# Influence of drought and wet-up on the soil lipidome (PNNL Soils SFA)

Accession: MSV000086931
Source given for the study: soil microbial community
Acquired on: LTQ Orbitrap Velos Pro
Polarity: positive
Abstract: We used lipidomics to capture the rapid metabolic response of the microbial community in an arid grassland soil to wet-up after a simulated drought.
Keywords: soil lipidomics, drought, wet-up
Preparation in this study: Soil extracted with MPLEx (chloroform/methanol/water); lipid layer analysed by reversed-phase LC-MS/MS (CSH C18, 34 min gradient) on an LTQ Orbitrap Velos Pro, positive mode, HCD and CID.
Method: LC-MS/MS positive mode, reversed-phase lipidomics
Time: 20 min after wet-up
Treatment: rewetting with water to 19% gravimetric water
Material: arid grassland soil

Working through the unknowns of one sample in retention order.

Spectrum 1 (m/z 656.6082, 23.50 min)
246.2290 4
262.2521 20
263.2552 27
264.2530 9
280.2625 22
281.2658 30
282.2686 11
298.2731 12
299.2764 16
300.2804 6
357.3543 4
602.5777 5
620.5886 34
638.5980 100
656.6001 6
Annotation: Ion formula probably C40H80NO5+. What was isolated is the M+2 isotope of that ion.

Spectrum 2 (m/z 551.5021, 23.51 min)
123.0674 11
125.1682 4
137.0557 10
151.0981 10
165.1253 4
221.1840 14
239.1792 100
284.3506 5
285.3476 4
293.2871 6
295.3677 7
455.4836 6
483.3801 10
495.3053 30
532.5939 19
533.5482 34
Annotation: Composition C35H67O4+; not identified further. A better scan would help confirm this.

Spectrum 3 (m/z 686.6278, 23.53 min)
95.0851 5 C7H11+
109.1008 4 C8H13+
252.2682 16 C17H34N+
264.2679 45 C18H34N+
265.2520 22 C18H33O+
282.2786 100 C18H36NO+
300.2891 37 C18H38NO2+
318.2996 6 C18H40NO3+
340.2838 7 C20H38NO3+
614.5873 4 C41H76NO2+
632.5963 24 C41H78NO3+
650.6072 43 C41H80NO4+
668.6174 55 C41H82NO5+
Annotation: Tentatively the lipid Cer 41:0;O5 (C41H83NO6, [M+H]+).

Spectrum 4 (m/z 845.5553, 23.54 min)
523.3298 37 C35H43N2O2+
537.3015 5
539.3151 14
549.2927 8
566.3962 4
567.3251 73 C41H43O2+
683.6963 7
801.6862 11
827.6509 100
828.4797 4
Annotation: Ion formula probably C53H73N4O5+. Class: Tetrapyrroles and derivatives. A better scan would help confirm this.

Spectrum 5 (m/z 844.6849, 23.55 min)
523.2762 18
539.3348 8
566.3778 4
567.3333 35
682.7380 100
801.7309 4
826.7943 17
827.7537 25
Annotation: Ion formula probably C48H94NO10+. A better scan would help confirm this. Much of the strong signal is not assigned to this ion.

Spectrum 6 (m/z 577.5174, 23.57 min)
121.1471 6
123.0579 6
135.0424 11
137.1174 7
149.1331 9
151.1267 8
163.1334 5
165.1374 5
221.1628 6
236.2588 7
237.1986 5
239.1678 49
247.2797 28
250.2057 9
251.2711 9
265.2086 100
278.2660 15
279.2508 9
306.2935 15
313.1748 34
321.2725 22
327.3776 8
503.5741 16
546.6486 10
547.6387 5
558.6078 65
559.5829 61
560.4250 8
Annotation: Ion formula probably C37H69O4+. Much of the strong signal is not assigned to this ion.

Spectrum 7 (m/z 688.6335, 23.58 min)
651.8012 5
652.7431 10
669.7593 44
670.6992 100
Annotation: Composition C41H84NO6+; not identified further. What was isolated is the M+2 isotope of that ion.

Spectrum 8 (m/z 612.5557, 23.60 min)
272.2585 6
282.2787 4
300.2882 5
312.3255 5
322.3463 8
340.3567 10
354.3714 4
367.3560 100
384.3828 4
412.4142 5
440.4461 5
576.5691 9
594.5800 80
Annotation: Reads as inorganic or metal-containing ion. A better scan would help confirm this.

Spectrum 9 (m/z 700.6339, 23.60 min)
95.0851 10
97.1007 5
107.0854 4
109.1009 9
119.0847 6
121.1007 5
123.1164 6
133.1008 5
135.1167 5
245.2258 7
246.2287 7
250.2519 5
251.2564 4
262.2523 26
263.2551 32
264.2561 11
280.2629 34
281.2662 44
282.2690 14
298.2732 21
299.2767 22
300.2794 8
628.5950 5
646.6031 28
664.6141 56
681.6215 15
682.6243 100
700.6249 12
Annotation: Ion formula probably C42H84NO6+. What was isolated is the M+2 isotope of that ion.

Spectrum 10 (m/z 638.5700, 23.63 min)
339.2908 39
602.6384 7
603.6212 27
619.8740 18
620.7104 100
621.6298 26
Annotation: Ion formula probably C39H76NO5+. A better scan would help confirm this. Much of the strong signal is not assigned to this ion.

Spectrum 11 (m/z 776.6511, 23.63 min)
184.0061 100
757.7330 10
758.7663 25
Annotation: Ion formula probably C44H91NO7P+. A better scan would help confirm this.

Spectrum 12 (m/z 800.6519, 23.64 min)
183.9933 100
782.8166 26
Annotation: Ion formula probably C46H91NO7P+. A better scan would help confirm this.

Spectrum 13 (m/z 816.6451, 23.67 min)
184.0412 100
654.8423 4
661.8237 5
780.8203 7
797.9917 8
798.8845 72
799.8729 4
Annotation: Ion formula probably C46H91NO8P+. Much of the strong signal is not assigned to this ion.

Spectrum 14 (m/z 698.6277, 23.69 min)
95.0851 14 C7H11+
97.1009 8 C7H13+
109.1009 10 C8H13+
111.1165 5 C8H15+
119.0852 8 C9H11+
121.1009 7 C9H13+
123.1166 8 C9H15+
133.1011 9 C10H13+
135.1166 6 C10H15+
147.1167 5 C11H15+
245.2262 19 C18H29+
250.2528 11 C17H32N+
262.2525 93 C18H32N+
263.2365 24 C18H31O+
280.2630 100 C18H34NO+
298.2737 49 C18H36NO2+
316.2843 9 C18H38NO3+
338.2684 12 C20H36NO3+
347.3304 6 C24H43O+
364.3572 8 C24H46NO+
365.3412 9 C24H45O2+
382.3678 5 C24H48NO2+
400.3785 5 C24H50NO3+
424.3785 6 C26H50NO3+
626.5892 7
644.5967 31 C42H78NO3+
662.6076 67 C42H80NO4+
680.6175 92 C42H82NO5+
Annotation: Ion C42H84NO6+, likely [M+H]+ of C42H83NO6; structure open. Class: Sphingolipids.

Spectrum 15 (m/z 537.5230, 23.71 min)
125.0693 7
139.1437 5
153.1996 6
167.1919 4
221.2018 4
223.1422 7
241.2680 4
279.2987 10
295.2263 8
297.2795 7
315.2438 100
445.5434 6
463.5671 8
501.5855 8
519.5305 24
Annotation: Ion formula probably C35H69O3+. A better scan would help confirm this. Much of the strong signal is not assigned to this ion.

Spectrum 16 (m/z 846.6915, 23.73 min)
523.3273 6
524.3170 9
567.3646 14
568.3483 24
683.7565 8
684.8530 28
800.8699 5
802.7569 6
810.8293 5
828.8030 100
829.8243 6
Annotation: Ion formula probably C48H97NO8P+. Much of the strong signal is not assigned to this ion.

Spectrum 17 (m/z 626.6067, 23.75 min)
250.2524 4 C17H32N+
262.2524 5 C18H32N+
264.2681 32 C18H34N+
265.2522 12 C18H33O+
268.2632 6 C17H34NO+
282.2787 51 C18H36NO+
286.2738 6 C17H36NO2+
300.2892 51 C18H38NO2+
318.2995 21 C18H40NO3+
326.3413 15 C21H44NO+
590.5862 20 C39H76NO2+
608.5970 100 C39H78NO3+
Annotation: Tentatively the lipid Cer 39:0;O3 (C39H79NO4, [M+H]+).

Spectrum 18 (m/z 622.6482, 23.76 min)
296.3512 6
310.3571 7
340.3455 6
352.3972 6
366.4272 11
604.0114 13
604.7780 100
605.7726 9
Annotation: Reads as inorganic or metal-containing ion. A better scan would help confirm this.

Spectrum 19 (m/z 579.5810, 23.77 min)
282.2788 6 C18H36NO+
295.3104 28 C19H39N2+
296.2942 100 C19H38NO+
309.3259 28 C20H41N2+
310.3101 100 C20H40NO+
313.3206 43 C19H41N2O+
324.3256 6 C21H42NO+
327.3363 43 C20H43N2O+
579.5892 10
Annotation: Likely N-[2-(heptadecanoylamino)ethyl]octadecanamide, CCCCCCCCCCCCCCCCCC(=O)NCCNC(=O)CCCCCCCCCCCCCCCC or a close isomer (C37H74N2O2, [M+H]+). Class: Fatty Acyls.
Possible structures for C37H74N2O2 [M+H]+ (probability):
- N-[2-(heptadecanoylamino)ethyl]octadecanamide, CCCCCCCCCCCCCCCCCC(=O)NCCNC(=O)CCCCCCCCCCCCCCCC 0.74
- not listed 0.26
